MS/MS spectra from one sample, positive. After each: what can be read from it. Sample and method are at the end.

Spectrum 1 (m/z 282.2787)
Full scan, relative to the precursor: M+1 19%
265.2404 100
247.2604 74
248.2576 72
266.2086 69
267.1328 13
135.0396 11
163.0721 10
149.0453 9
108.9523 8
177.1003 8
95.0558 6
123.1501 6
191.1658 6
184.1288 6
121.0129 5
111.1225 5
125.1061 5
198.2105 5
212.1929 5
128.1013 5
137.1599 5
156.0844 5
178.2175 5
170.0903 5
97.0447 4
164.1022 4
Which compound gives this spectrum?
Best ion formula, uncertain: C18H36NO+. Much of the strong signal is not assigned to this ion. Elutes at 5504 s. Collision energy 35.

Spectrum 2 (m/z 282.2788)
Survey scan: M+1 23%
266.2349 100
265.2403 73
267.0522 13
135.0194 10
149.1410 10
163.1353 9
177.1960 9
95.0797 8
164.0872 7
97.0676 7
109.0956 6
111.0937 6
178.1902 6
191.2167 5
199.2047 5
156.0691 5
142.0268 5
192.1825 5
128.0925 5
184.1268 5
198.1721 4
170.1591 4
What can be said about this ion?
Best ion formula, uncertain: C18H36NO+. Much of the strong signal is not assigned to this ion. Elutes at 5506 s. Collision energy 35.

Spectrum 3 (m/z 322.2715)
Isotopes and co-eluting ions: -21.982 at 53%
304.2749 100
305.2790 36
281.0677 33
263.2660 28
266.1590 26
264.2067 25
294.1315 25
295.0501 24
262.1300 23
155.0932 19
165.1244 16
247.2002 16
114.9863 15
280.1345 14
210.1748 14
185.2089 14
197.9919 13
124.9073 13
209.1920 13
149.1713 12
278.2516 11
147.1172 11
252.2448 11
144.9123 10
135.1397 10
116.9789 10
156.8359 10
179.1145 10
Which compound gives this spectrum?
Best ion formula, uncertain: C18H37NNaO2+. This ion alone may not settle the call. Much of the strong signal is not assigned to this ion. Elutes at 5508 s. Collision energy 35.

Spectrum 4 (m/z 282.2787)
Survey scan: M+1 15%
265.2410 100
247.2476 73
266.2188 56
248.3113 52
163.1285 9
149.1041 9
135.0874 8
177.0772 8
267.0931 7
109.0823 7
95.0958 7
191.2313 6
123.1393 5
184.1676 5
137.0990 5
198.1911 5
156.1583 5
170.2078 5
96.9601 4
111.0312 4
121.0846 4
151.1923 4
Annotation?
Best ion formula, uncertain: C18H36NO+. Much of the strong signal is not assigned to this ion. Elutes at 5508 s. Collision energy 35.

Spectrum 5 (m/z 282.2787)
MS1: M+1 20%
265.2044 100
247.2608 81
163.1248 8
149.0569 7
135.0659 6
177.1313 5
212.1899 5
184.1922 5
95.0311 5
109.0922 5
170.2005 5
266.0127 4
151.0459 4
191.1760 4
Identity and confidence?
Best ion formula, uncertain: C18H36NO+. This scan alone may not settle the call. Much of the strong signal is not assigned to this ion. Elutes at 5501 s. Collision energy 35.

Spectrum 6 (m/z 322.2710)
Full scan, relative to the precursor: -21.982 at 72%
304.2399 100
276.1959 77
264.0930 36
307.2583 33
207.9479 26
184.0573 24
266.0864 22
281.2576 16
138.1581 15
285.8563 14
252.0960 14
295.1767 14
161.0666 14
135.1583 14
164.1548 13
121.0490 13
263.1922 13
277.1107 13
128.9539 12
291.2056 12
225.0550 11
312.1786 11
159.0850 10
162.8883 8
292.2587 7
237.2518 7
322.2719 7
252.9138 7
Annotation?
Best ion formula, uncertain: C18H37NNaO2+. This ion alone may not settle the call. Much of the strong signal is not assigned to this ion. Elutes at 5510 s. Collision energy 35.

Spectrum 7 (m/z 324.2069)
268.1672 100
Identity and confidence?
Best ion formula, uncertain: C20H26N3O+. This scan alone may not settle the call. Elutes at 5492 s. Collision energy 35.

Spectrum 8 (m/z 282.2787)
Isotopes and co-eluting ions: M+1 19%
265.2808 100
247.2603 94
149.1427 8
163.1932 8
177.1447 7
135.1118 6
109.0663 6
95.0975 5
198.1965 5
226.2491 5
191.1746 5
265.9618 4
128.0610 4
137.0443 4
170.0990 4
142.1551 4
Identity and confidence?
Best ion formula, uncertain: C18H36NO+. Much of the strong signal is not assigned to this ion. Elutes at 5503 s. Collision energy 35.

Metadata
Instrument: LTQ-FT (Thermo Fisher Scientific)
Run details: a blank or control run
Title: LC-MS analysis of parsley
